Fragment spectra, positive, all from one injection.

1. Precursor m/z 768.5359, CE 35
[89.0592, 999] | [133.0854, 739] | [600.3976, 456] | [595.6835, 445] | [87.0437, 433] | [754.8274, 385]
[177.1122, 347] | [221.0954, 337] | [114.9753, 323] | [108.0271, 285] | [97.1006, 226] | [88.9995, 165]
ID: No confident match or formula. Retention 126 s.

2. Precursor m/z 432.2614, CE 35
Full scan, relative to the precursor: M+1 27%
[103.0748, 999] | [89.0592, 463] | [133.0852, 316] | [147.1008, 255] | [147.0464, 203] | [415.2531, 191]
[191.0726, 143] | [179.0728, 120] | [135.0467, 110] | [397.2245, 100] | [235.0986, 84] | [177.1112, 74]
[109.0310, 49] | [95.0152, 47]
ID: Losses from the precursor: H2O + NH3 to 397.2245. Retention 135 s.

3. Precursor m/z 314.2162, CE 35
[98.0594, 999] | [197.1276, 506] | [103.0747, 424] "C5H11O2+" | [126.0543, 374] | [59.0488, 341] "C3H7O+" | [89.0591, 279] "C4H9O2+"
[133.0850, 225] "C6H13O3+" | [58.0647, 202] | [297.1894, 189] "C13H29O7+ (NH3 lost)" | [86.0959, 188] | [70.0647, 128] | [244.8121, 89]
[115.0449, 89] | [187.1069, 83]
ID: Best ion formula, uncertain: C13H32NO7+. Estimated probability 0.51. The spectrum may be mixed. Retention 136 s.

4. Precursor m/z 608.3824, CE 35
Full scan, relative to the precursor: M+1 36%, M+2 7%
[89.0591, 999] "C4H9O2+ (piece *CCOCCO)" | [133.0851, 873] "C6H13O3+ (piece *CCOCCOCCO)" | [592.3591, 499] | [90.0625, 228] | [177.1112, 202] "C8H17O4+ (piece *CCOCCOCCOCCO)" | [87.0436, 173] "C4H7O2+"
[134.0885, 147] | [221.1373, 81] "C10H21O5+ (piece *CCOCCOCCOCCOCCO)" | [178.1149, 78] | [517.3979, 60] | [504.7935, 59] | [251.0076, 55]
[449.9987, 53] | [196.2026, 48]
ID: Likely HO-PEG13-OH, OCCOCCOCCOCCOCCOCCOCCOCCOCCOCCOCCOCCOCCO (C26H54O14, [M+NH4]+). Likely class: Organooxygen compounds. A better scan would help confirm this. Estimated probability 0.80. Retention 160 s.
Candidates for C26H54O14 [M+NH4]+, with the chance of each: HO-PEG13-OH, OCCOCCOCCOCCOCCOCCOCCOCCOCCOCCOCCOCCOCCO (0.80) | not listed (0.20)

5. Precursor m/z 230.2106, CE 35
[230.2105, 999] "C13H28NO2+ (precursor)" | [100.0751, 550] "C5H10NO+" | [140.0699, 230] | [57.0331, 171] "C3H5O+" | [60.0804, 148] "C3H10N+" | [83.0488, 147] "C5H7O+"
[153.1268, 128] "C10H17O+ (C3H11NO lost)" | [81.0694, 127] "C6H9+" | [117.1018, 115] | [55.0539, 115] "C4H7+" | [69.0695, 107] "C5H9+" | [171.1370, 102] "C10H19O2+ (C3H9N lost)"
[84.0443, 89] "C4H6NO+" | [97.0645, 84] "C6H9O+"
ID: Best ion formula, uncertain: C13H28NO2+. Estimated probability 0.75. Retention 208 s.

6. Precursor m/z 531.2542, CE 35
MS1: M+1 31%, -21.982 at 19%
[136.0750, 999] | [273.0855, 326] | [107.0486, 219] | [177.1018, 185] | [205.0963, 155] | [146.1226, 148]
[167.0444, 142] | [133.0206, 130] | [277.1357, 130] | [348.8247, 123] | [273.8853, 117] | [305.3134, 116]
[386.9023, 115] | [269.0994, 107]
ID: Not annotated. Retention 230 s.

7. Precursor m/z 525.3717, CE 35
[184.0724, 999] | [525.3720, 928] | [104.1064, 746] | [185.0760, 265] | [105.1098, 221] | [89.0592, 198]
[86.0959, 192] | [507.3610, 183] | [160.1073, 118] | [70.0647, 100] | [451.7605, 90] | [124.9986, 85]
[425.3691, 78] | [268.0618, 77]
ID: The ion is C26H55NO7P+. Likely class: Glycerophospholipids. What was isolated is the M+1 isotope of that ion. Estimated probability 0.98. Retention 246 s.

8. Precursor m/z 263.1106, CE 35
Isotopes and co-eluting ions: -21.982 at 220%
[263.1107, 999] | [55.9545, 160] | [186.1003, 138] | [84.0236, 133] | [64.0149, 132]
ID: Best ion formula, uncertain: C10H16N4NaO3+. Another ion of the same compound would help confirm this. Retention 296 s.

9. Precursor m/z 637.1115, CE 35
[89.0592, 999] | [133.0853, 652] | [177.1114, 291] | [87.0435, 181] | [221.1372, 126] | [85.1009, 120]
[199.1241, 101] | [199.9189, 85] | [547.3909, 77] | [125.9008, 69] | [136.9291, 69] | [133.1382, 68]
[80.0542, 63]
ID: Unassigned. The spectrum may be mixed. Retention 307 s.

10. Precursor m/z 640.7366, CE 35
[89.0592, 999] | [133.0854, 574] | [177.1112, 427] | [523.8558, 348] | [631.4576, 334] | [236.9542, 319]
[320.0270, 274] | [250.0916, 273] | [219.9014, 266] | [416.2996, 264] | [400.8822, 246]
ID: Unassigned. Retention 327 s.

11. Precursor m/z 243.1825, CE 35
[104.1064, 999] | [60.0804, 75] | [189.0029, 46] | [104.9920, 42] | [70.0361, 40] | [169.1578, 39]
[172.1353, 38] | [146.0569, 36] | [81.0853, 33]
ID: No annotation. Retention 328 s.

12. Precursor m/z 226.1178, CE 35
[115.0859, 999] "C5H11N2O+" | [70.0647, 593] "C4H8N+" | [84.0439, 287] "C4H6NO+" | [217.9758, 101] | [56.9315, 96] | [87.0437, 89] "C4H7O2+"
[88.0930, 88] | [178.7926, 82]
ID: Likely formula C10H15N3O3 ([M+H]+, ion C10H16N3O3+). Likely class: Carboxylic acids and derivatives. Estimated probability 0.90. Retention 337 s.
Candidates for C10H15N3O3 [M+H]+, with the chance of each: 5-oxo-N-(2-oxopiperidin-3-yl)pyrrolidine-2-carboxamide, O=C1CCC(C(=O)NC2CCCNC2=O)N1 (0.09) | NC(=O)C1CCCN1C(=O)C1CCC(=O)N1 (0.04) | not listed (0.87)

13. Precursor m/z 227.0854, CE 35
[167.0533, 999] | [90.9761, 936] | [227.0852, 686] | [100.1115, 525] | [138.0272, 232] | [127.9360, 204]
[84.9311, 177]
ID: Reads as siloxane background ion. A better scan would help confirm this. Estimated probability 0.93. Retention 504 s.

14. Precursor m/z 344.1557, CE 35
[89.0592, 999] | [133.0852, 901] | [188.1023, 736] "C7H14N3O3+" | [327.2001, 721] | [86.0596, 490] "C4H8NO+" | [129.1019, 300] "C6H13N2O+"
[165.8230, 184] | [193.1185, 176] "C10H18NaO2+" | [292.2106, 169] | [203.8105, 167] | [77.9897, 165] | [143.0804, 161] "C6H11N2O2+"
ID: Best ion formula, uncertain: C16H23N3NaO4+. Another ion of the same compound would help confirm this. Estimated probability 0.64. The spectrum may be mixed. Retention 520 s.

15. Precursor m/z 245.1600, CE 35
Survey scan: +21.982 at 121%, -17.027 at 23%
[72.0803, 999] "C4H10N+" | [157.0964, 410] "C7H13N2O2+ (C3H8N2O lost)" | [146.0919, 241] "C5H12N3O2+ (C5H9NO lost)" | [79.9651, 200] | [143.9134, 197] | [57.0583, 188]
[186.7794, 185]
ID: Best ion formula, uncertain: C10H21N4O3+. Likely class: Carboxylic acids and derivatives. Estimated probability 0.51. Retention 528 s.
Candidates for C10H20N4O3 [M+H]+, with the chance of each: CCCC(N)C(=O)NCC(=O)NC(C)C(N)=O (in silico) (0.14) | not listed (0.86)

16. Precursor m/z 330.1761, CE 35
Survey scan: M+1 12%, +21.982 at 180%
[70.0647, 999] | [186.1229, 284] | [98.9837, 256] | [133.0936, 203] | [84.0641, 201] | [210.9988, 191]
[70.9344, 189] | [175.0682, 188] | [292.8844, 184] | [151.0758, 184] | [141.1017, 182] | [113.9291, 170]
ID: No annotation. Retention 612 s.

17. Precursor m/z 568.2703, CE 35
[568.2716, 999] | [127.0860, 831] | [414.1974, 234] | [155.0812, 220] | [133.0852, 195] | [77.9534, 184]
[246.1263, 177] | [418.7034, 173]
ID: Not annotated. The spectrum may be mixed. Retention 655 s.

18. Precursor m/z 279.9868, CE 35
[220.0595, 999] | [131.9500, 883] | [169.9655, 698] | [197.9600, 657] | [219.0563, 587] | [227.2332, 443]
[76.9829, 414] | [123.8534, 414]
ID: Reads as inorganic or metal-containing ion. Estimated probability 0.65. Retention 665 s.

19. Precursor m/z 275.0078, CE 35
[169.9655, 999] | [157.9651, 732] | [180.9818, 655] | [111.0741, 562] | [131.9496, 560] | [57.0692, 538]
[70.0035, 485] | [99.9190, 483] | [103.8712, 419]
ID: Reads as inorganic or metal-containing ion. Estimated probability 0.65. Retention 665 s.

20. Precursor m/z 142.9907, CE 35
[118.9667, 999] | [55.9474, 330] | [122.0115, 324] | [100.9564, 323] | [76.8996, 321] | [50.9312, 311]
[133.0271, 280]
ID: Reads as inorganic or metal-containing ion. Estimated probability 0.65. The spectrum may be mixed. Retention 737 s.

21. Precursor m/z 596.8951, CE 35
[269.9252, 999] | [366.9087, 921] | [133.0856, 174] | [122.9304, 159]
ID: Reads as inorganic or metal-containing ion. Estimated probability 0.65. Retention 758 s.

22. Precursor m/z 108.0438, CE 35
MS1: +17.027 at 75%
[80.0490, 999] "C5H6N+ (CO lost)" | [53.0383, 762] "C4H5+ (C2HNO lost)" | [108.0437, 488] "C6H6NO+ (precursor)" | [106.1240, 337]
ID: Likely formula C6H5NO ([M+H]+, ion C6H6NO+). Estimated probability 0.87. Retention 885 s.
Candidates for C6H5NO [M+H]+, with the chance of each: Pyridine-3-carbaldehyde, O=Cc1cccnc1 (0.41) | 3-formyl-2-methylidenebut-3-enenitrile, C=C(C#N)C(=C)C=O (0.05) | Nitrosobenzene, O=Nc1ccccc1 (0.04) | not listed (0.50)

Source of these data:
Source: Homo sapiens
Instrument: Obitrap ID-X Tribrid
Material: tibial bone
Clinical group: deceased body donor
Method: HILIC, positive ESI, metabolomics
Decomposition stage: Fresh
Time: 2-10 days (fresh, pre-placement)
Dataset: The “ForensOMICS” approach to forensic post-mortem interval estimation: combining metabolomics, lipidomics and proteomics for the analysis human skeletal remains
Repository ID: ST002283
